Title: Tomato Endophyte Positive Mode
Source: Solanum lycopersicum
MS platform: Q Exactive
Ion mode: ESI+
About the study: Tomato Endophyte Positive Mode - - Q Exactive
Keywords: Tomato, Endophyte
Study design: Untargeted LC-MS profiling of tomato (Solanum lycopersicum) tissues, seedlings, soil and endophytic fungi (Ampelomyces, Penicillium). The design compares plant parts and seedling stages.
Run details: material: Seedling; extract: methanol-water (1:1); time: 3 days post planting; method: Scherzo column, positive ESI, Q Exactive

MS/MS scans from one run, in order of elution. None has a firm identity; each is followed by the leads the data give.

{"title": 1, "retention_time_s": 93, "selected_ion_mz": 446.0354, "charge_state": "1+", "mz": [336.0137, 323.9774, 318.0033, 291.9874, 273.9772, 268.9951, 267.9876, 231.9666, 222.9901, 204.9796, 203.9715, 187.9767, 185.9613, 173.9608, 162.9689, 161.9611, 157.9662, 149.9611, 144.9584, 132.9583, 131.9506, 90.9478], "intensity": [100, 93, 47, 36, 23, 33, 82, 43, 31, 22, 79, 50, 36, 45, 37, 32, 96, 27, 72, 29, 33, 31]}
Reads as inorganic or metal-containing ion. (p = 0.80)

{"title": 2, "retention_time_s": 93, "selected_ion_mz": 304.1497, "charge_state": "1+", "mz": [304.1496, 286.1395, 268.1292, 240.1346, 214.1188, 208.0409, 203.1026, 196.1082, 186.0763, 185.0922, 168.1133, 157.0973, 142.0863, 141.1022, 129.0659, 124.0759, 114.0550, 102.0550, 100.0394, 86.0602, 85.0760, 70.0655], "intensity": [7, 41, 2, 5, 3, 3, 3, 4, 5, 100, 3, 5, 6, 10, 3, 5, 37, 5, 2, 7, 2, 6], "ion": ["precursor", "C12H20N3O5+ (H2O lost)", "", "C11H18N3O3+ (CH2O2 + H2O lost)", "", "", "", "C9H14N3O2+", "C8H12NO4+", "C8H13N2O3+", "", "C7H13N2O2+", "C7H12NO2+", "C7H13N2O+", "", "C7H10NO+", "C5H8NO2+", "C4H8NO2+", "", "C4H8NO+", "", "C4H8N+"]}
[M+H]+ of C12H21N3O6, probably Nicotianamine, NC(CCNC(CCN1CCC1C(=O)O)C(=O)O)C(=O)O. (p = 0.75).
Ranked candidates for C12H21N3O6 [M+H]+: Nicotianamine, NC(CCNC(CCN1CCC1C(=O)O)C(=O)O)C(=O)O: 0.75 | not listed: 0.25

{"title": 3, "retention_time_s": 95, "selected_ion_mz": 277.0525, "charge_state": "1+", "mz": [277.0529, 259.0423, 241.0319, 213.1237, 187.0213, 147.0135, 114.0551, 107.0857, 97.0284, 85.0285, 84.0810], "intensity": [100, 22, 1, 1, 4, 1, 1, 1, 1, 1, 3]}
Precursor loses H2O to 259.0423. By mass alone: 114.0551 C5H8NO2+, 97.0284 C5H5O2+.

{"title": 4, "retention_time_s": 97, "selected_ion_mz": 449.0904, "charge_state": "1+", "mz": [449.0906, 431.0798, 413.0235, 389.0689, 375.0539, 325.0074, 302.1242, 299.0740, 294.9956, 285.0577, 259.1190, 245.0769, 243.0475, 229.0320, 226.0452, 225.0367, 212.0294, 206.9797, 176.9694, 141.0657, 121.0647, 84.0445], "intensity": [100, 5, 2, 8, 7, 2, 1, 2, 3, 4, 2, 1, 18, 13, 2, 2, 2, 2, 2, 1, 1, 1], "ion": ["precursor", "C15H20NaO13+ (H2O lost)", "", "C13H18NaO12+ (C2H4O2 lost)", "", "", "", "C11H16NaO8+", "", "C10H14NaO8+", "", "", "C8H12NaO7+", "C7H10NaO7+", "", "C8H10NaO6+", "", "", "", "", "C8H9O+", ""]}
Best ion formula, uncertain: C15H22NaO14+. (p = 0.70)

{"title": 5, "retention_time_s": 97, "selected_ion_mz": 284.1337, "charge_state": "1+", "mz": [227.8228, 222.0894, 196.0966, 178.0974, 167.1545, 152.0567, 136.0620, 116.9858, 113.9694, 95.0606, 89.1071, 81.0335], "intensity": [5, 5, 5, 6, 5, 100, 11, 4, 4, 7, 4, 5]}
Best ion formula, uncertain: C10H22NO8+. This ion alone may not settle the call.

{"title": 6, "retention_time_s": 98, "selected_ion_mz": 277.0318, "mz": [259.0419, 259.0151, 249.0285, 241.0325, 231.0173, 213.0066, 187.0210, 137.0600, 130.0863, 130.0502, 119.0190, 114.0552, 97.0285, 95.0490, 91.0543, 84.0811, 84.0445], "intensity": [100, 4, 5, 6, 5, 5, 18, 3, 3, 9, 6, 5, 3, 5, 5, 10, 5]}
By mass alone: 130.0502 C5H8NO3+, 114.0552 C5H8NO2+, 95.0490 C6H7O+, 91.0543 C7H7+, 84.0445 C4H6NO+.

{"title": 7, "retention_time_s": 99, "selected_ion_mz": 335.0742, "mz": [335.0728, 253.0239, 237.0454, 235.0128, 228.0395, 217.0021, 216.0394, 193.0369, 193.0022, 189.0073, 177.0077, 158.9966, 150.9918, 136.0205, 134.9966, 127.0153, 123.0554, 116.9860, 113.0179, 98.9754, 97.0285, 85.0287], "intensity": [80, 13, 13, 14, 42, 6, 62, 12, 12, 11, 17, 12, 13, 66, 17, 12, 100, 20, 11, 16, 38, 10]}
By mass alone: 123.0554 C6H7N2O+, 97.0285 C5H5O2+, 85.0287 C4H5O2+.

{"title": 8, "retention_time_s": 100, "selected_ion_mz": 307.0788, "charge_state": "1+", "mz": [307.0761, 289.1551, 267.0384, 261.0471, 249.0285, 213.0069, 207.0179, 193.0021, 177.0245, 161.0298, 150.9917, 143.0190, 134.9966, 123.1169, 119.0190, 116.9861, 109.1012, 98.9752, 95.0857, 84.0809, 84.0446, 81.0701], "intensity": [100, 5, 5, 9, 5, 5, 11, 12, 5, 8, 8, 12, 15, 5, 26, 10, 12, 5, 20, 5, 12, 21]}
By mass alone: 123.1169 C9H15+, 109.1012 C8H13+, 95.0857 C7H11+, 84.0809 C5H10N+, 84.0446 C4H6NO+, 81.0701 C6H9+.
